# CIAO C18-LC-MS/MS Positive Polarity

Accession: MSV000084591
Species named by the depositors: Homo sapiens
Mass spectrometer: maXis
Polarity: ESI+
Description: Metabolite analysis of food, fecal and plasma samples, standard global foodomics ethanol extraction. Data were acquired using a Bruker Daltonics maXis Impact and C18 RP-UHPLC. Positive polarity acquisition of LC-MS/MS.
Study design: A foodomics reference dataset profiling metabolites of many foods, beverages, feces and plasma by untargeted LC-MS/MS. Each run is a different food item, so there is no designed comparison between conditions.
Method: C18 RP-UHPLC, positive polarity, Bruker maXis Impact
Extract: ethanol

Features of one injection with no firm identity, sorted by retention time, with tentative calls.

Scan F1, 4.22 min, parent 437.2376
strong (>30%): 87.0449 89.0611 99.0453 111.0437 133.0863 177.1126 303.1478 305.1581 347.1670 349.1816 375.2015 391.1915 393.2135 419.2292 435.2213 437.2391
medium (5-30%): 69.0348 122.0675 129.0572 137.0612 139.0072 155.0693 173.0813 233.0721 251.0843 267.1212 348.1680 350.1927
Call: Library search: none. No confident formula. Mass differences fit H2O to 419.2292. By mass alone: 133.0863 C6H13O3+, 87.0449 C4H7O2+.

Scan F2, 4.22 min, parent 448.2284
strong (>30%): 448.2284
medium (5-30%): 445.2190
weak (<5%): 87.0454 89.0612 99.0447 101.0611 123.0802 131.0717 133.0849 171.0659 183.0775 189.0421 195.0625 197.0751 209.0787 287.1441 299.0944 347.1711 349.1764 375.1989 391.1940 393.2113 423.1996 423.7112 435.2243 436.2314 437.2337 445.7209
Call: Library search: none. No confident formula. By mass alone: 171.0659 C8H11O4+, 99.0447 C5H7O2+.

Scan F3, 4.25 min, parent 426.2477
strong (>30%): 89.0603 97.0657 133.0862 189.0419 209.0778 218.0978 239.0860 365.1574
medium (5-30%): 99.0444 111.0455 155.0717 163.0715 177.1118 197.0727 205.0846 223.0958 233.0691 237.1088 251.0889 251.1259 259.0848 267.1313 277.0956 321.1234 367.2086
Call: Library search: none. No confident formula. By mass alone: 133.0862 C6H13O3+, 99.0444 C5H7O2+, 97.0657 C6H9O+, 89.0603 C4H9O2+.

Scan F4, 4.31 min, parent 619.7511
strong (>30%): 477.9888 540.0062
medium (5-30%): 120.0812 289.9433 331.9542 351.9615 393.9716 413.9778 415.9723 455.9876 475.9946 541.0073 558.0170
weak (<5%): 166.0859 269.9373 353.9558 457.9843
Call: Likely inorganic or metal-containing ion.

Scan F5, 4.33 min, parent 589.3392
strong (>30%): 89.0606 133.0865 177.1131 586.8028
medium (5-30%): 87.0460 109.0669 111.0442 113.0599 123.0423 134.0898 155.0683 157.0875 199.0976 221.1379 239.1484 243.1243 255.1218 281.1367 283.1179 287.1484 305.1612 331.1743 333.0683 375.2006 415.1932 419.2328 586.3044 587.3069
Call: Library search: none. No confident formula. By mass alone: 133.0865 C6H13O3+, 113.0599 C6H9O2+, 111.0442 C6H7O2+, 89.0606 C4H9O2+.

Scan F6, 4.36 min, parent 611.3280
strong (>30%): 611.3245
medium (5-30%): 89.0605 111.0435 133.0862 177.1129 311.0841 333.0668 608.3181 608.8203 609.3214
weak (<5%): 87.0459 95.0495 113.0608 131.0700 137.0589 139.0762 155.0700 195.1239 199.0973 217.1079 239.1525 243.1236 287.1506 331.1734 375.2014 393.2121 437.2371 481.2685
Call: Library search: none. No confident formula. By mass alone: 139.0762 C8H11O2+, 133.0862 C6H13O3+, 113.0608 C6H9O2+, 95.0495 C6H7O+, 89.0605 C4H9O2+.

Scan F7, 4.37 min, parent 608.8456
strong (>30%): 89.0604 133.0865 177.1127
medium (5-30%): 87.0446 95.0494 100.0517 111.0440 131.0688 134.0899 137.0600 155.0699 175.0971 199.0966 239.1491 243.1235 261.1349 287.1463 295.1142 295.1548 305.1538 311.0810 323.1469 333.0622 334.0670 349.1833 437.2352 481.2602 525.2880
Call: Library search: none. No confident formula. By mass alone: 133.0865 C6H13O3+, 95.0494 C6H7O+, 89.0604 C4H9O2+, 87.0446 C4H7O2+.

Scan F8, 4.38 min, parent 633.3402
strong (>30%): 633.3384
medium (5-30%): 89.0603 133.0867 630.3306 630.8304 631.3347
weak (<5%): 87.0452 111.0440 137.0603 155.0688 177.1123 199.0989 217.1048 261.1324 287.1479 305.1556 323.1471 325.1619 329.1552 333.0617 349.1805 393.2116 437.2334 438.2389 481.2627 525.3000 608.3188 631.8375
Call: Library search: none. No confident formula. By mass alone: 133.0867 C6H13O3+, 89.0603 C4H9O2+.
